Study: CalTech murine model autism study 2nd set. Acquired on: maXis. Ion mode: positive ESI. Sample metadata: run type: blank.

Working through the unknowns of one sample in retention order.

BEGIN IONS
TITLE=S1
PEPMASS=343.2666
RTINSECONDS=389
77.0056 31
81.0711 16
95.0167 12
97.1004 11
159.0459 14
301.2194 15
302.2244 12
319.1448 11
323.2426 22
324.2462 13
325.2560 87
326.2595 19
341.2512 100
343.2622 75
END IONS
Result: Precursor loses H2O to 325.2560, C3H6 to 301.2194. Low-mass fragments fit 97.1004 C7H13+, 81.0711 C6H9+. Tentative formulas, best first: C20H39O2S+ (61% of fragment height).

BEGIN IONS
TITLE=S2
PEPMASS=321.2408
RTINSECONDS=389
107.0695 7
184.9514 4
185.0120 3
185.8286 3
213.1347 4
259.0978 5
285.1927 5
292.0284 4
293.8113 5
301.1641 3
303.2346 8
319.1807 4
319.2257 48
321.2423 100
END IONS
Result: Best ion formula, uncertain: C18H34NaO3+. Another ion of the same compound would help confirm this.

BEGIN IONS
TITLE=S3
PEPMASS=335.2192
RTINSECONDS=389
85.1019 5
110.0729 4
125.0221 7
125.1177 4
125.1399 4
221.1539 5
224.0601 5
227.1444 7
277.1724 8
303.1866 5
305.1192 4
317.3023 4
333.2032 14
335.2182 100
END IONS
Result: Best ion formula, uncertain: C18H32NaO4+.

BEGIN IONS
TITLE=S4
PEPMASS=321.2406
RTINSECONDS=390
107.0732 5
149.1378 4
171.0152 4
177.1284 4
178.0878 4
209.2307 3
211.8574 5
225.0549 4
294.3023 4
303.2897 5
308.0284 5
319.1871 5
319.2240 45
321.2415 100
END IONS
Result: Best ion formula, uncertain: C18H34NaO3+. Another ion of the same compound would help confirm this.

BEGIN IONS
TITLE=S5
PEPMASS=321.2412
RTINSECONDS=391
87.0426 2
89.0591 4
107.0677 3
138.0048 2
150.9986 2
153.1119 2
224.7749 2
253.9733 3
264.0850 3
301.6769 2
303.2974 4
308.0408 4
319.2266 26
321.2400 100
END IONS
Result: Low-mass fragments fit 89.0591 C4H9O2+. Possible markers: 89.0591 (polyethylene glycol unit).

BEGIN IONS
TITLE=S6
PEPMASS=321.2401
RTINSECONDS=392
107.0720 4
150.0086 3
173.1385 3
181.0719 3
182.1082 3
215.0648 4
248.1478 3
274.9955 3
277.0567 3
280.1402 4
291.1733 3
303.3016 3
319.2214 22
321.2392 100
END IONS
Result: Best ion formula, uncertain: C18H34NaO3+. Another ion of the same compound would help confirm this.

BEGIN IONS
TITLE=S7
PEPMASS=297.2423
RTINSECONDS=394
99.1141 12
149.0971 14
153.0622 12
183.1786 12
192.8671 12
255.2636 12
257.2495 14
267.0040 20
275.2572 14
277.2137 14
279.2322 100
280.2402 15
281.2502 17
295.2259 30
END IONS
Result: Precursor loses H2O to 279.2322. Tentative formulas, best first: C18H33O3+ (39% of fragment height). Top candidate: [M+H]+ of C18H32O3. Under C18H33O3+: main product ions: 279.2322 C18H31O2+, 149.0971 C10H13O+.

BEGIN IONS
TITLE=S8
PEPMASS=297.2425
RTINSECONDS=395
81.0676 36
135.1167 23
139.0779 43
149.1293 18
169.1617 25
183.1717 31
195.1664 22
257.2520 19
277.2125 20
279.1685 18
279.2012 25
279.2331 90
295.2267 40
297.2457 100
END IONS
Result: Precursor loses H2O to 279.2331. Low-mass fragments fit 135.1167 C10H15+.

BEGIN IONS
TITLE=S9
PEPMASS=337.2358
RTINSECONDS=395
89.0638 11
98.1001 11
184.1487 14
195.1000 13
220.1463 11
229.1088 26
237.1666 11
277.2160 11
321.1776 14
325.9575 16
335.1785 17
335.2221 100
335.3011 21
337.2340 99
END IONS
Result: Precursor loses C2H4O2 to 277.2160.

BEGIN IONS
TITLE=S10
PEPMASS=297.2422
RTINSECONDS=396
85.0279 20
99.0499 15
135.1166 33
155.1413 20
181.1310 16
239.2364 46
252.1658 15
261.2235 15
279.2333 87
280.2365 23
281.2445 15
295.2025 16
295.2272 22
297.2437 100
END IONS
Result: The ion is C18H33O3+.

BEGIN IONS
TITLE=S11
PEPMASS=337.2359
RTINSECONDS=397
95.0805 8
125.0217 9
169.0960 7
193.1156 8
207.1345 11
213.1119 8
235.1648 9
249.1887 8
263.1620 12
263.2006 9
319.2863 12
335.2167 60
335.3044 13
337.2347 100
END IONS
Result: Unknown.

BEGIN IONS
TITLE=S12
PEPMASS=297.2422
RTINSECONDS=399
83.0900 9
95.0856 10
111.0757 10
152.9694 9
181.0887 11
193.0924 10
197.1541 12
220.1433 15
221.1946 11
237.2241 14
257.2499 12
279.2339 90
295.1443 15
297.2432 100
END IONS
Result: Tentatively the lipid FA 18:2;O (C18H32O3, [M+H]+). (p = 0.57).
Peaks:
- 95.0856: C7H11+
- 197.1541: C12H21O2+
- 279.2339: C18H31O2+ loss of H2O
- 297.2432: C18H33O3+ precursor

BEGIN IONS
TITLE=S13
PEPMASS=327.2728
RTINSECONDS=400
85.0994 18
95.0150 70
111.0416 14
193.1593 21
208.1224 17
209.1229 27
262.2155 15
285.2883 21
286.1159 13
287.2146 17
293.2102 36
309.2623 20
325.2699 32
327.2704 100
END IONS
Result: Precursor loses H2O to 309.2623.

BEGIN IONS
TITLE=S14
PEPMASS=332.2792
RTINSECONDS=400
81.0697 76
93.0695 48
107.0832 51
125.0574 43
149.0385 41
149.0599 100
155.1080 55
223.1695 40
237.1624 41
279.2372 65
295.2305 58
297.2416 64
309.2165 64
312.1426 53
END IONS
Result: Best ion formula, uncertain: C18H38NO4+. This spectrum alone may not be enough to confirm it. Some main peaks are unassigned, so the spectrum may be mixed.

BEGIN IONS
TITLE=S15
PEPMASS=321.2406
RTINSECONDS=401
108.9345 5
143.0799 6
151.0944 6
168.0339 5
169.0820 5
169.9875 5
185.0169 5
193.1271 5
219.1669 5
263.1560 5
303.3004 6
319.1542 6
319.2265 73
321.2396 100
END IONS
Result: Best ion formula, uncertain: C18H34NaO3+. Another ion of the same compound would help confirm this.

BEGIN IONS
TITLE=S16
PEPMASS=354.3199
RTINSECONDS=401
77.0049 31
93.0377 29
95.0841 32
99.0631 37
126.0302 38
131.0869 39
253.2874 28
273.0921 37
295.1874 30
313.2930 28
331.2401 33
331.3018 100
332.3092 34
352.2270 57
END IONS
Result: Low-mass fragments fit 131.0869 C10H11+.

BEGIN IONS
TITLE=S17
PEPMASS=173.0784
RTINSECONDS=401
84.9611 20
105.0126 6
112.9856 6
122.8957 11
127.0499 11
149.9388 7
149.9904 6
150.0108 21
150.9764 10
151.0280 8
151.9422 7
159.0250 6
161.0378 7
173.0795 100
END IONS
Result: Best ion formula, uncertain: C6H14NaO4+. This spectrum alone may not be enough to confirm it.

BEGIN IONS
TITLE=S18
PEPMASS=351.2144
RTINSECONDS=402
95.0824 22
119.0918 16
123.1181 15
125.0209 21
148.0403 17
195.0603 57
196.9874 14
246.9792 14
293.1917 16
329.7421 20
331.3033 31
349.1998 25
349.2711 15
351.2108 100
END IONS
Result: Low-mass fragments fit 123.1181 C9H15+.

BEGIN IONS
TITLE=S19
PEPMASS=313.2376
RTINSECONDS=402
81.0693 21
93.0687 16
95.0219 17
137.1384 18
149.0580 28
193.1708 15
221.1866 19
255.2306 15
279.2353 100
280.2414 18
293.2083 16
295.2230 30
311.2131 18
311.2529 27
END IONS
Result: No confident match or formula.

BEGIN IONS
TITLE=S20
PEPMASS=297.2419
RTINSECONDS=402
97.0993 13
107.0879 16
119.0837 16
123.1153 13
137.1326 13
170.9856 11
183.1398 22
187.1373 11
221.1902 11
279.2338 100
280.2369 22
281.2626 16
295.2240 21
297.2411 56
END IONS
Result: Tentatively the lipid FA 18:2;O (C18H32O3, [M+H]+).

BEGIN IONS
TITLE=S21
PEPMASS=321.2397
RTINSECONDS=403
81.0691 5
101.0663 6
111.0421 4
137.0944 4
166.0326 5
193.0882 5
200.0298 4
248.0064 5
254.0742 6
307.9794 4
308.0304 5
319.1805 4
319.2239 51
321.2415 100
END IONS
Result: Best ion formula, uncertain: C18H34NaO3+. Another ion of the same compound would help confirm this.

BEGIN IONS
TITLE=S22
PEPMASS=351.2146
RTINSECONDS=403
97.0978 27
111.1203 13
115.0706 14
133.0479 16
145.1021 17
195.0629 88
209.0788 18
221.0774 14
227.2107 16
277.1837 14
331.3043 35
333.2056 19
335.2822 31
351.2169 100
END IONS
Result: Precursor loses H2O to 333.2056. Low-mass fragments fit 145.1021 C11H13+.

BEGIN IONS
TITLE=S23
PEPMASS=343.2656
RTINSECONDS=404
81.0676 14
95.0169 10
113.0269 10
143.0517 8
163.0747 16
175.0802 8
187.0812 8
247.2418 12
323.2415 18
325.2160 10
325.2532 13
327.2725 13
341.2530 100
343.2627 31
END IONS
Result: Best ion formula, uncertain: C23H35O2+. This scan alone may not settle the call. Some main peaks are unassigned, so the spectrum may be mixed.

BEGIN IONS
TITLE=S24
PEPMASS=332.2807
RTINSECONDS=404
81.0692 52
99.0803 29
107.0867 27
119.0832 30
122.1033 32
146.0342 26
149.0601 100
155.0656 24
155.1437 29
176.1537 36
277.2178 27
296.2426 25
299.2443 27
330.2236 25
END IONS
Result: Best ion formula, uncertain: C18H38NO4+. This spectrum alone may not be enough to confirm it. Some main peaks are unassigned, so the spectrum may be mixed.

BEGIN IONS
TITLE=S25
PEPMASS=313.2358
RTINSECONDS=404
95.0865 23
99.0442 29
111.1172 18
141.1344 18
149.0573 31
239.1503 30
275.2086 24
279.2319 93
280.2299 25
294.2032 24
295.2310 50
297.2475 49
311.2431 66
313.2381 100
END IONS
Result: Best ion formula, uncertain: C18H33O4+. This scan alone may not settle the call. Some main peaks are unassigned, so the spectrum may be mixed.

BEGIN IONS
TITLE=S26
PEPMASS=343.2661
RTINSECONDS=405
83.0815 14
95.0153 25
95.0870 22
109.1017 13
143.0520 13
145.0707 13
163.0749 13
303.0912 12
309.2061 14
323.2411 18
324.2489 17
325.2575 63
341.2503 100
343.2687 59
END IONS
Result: Precursor loses H2O to 325.2575. Low-mass fragments fit 109.1017 C8H13+. Tentative formulas, best first: C20H39O2S+ (66% of fragment height).

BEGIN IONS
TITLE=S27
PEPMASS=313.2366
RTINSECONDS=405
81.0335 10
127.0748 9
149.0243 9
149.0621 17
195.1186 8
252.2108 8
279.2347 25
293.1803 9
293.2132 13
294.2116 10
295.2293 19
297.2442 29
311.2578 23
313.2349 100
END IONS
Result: Unassigned.

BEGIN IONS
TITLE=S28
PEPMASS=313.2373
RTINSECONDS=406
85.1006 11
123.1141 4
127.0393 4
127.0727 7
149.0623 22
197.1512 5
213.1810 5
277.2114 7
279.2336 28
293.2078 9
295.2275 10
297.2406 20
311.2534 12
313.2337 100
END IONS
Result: Precursor loses H2O to 295.2275. Low-mass fragments fit 85.1006 C6H13+.

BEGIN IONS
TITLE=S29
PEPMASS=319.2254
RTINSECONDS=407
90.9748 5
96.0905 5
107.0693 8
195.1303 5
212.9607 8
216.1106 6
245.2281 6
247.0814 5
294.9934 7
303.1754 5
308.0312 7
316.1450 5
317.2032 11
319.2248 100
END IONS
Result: Best ion formula, uncertain: C18H32NaO3+. Another ion of the same compound would help confirm this.
